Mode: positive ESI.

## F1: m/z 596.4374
239.149 12 C10H23O6+
195.123 11 C8H19O5+
191.180 20 C14H23+
177.112 15 C8H17O4+
149.133 11 C11H17+
149.117 9 C7H17O3+
135.117 100 C10H15+
133.086 54 C6H13O3+
121.102 22 C9H13+
109.102 10 C8H13+
107.086 17 C8H11+
95.086 9 C7H11+
89.060 51 C4H9O2+
83.086 16 C6H11+
-> Best ion formula, uncertain: C30H62NO10+. Observed at 72 s. Collision energy 27.5.

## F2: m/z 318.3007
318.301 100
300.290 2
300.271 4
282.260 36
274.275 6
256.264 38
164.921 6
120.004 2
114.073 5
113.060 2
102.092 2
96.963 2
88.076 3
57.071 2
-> Composition C18H40NO3+; not identified further. Observed at 76 s. Collision energy 27.5.

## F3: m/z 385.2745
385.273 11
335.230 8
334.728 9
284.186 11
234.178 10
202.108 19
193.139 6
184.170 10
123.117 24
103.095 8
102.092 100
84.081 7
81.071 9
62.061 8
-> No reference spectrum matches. No confident formula. Small ions: 123.117 C9H15+, 102.092 C5H12NO+, 84.081 C5H10N+, 81.071 C6H9+. Observed at 74 s. Collision energy 27.5.

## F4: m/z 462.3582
462.359 47 C28H48NO4+ precursor
362.269 22
266.176 8 C15H24NO3+
219.175 4 C15H23O+
136.084 16
135.081 27 C9H11O+
123.117 6 C9H15+
121.093 12
120.089 60
119.086 100 C9H11+
102.092 14 C5H12NO+
69.034 4 C4H5O+
-> Best ion formula, uncertain: C28H48NO4+. The spectrum may be mixed. Observed at 70 s. Collision energy 27.5.
Candidates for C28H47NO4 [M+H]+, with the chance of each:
  CC(C)(C)c1cc(CCC(=O)OCCN2C(C)(C)CC(O)CC2(C)C)cc(C(C)(C)C)c1O (in silico) (0.18)
  not listed (0.82)

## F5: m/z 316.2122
316.213 44 C16H30NO5+ precursor
286.255 8
256.264 22
256.245 4
216.123 29 C10H18NO4+
176.092 8 C7H14NO4+
123.117 29 C9H15+
114.073 4
102.092 100 C5H12NO+
87.045 29 C4H7O2+
62.061 7 C2H8NO+
57.071 5 C4H9+
-> Best ion formula, uncertain: C16H30NO5+. Observed at 75 s. Collision energy 27.5.
Candidates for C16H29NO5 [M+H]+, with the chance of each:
  COC(=O)CCC(=O)OCCN1C(C)(C)CC(O)CC1(C)C (0.39)
  C=C(CC(=O)OC)OOCCN1C(C)(C)CC(O)CC1(C)C (0.06)
  not listed (0.55)

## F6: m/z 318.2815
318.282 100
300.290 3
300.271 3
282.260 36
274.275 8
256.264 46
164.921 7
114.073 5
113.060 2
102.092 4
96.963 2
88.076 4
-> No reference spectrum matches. Candidate ion formulas, none certain: C18H37FNO2+ 0.09. Neutral losses: 2 H2O to 282.260. Small ions: 102.092 C5H12NO+, 88.076 C4H10NO+. The spectrum may be mixed. Observed at 77 s. Collision energy 27.5.

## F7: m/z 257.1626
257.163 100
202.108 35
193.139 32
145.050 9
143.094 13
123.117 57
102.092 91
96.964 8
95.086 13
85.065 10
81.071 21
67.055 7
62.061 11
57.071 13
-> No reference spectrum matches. No confident formula. Small ions: 123.117 C9H15+, 102.092 C5H12NO+, 95.086 C7H11+, 85.065 C5H9O+, 81.071 C6H9+, 67.055 C5H7+. Observed at 68 s. Collision energy 27.5.

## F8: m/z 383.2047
383.205 100 C18H32NaO7+ precursor
327.142 17 C14H24NaO7+ loss of C4H8
281.136 4 C13H22NaO5+
267.121 7 C12H20NaO5+
253.069 1 C10H14NaO6+
225.074 1 C9H14NaO5+
207.063 1 C9H12NaO4+
164.921 3
96.965 1
81.071 1 C6H9+
65.889 3
-> Likely Tributyl citrate, CCCCOC(=O)CC(O)(CC(=O)OCCCC)C(=O)OCCCC (C18H32O7, [M+Na]+). Likely class: Carboxylic acids and derivatives. Observed at 78 s. Collision energy 27.5.
Candidates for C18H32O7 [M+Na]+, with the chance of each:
  Tributyl citrate, CCCCOC(=O)CC(O)(CC(=O)OCCCC)C(=O)OCCCC (0.88)
  tris(2-methylpropyl) 2-hydroxypropane-1,2,3-tricarboxylate, CC(C)COC(=O)CC(O)(CC(=O)OCC(C)C)C(=O)OCC(C)C (0.06)
  not listed (0.06)

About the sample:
Sample origin: Homo sapiens
Mass spectrometer: Thermo Q Exactive Orbitrap
Clinical group: healthy
Material: adipose tissue
Extract: acetonitrile phase (polar lipids)
Sample metadata: chromatography: Reversed phase; Thermo Accucore C18 (150 x 2.1mm,2.6um); sample source: Abdominal WAT; extraction phase: ACN
Dataset: Lipidomic analysis of human abdominal and gluteal white adipose tissue depots
Accession: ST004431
